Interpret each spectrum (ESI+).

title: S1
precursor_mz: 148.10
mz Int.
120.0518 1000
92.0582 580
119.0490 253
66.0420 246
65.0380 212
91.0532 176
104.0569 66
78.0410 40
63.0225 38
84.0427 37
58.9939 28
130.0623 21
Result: Likely inorganic or metal-containing ion. A better scan would help confirm this. (p = 0.78). RT = 1.7 min

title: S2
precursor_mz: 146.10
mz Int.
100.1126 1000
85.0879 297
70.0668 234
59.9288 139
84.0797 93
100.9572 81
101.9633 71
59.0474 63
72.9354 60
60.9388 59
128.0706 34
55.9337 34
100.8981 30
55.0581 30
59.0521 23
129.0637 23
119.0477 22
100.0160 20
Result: Likely inorganic or metal-containing ion. A better scan would help confirm this. (p = 0.78). RT = 1.7 min

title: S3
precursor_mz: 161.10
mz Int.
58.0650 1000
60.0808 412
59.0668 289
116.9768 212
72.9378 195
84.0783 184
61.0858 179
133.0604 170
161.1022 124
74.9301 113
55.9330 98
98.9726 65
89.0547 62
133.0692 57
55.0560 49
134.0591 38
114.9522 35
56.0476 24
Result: No formula scored well. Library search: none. RT = 1.7 min

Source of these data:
Source: Mus musculus
Instrument: ABI Sciex 5600 TripleTOF
Run details: treatment: none (chow diet); genotype: Ahr knockout (Ahr-/-); material: serum; chromatography: Reversed phase; ACQUITY UPLC BEH C18 (100 x 2.1mm,1.7um)
Study: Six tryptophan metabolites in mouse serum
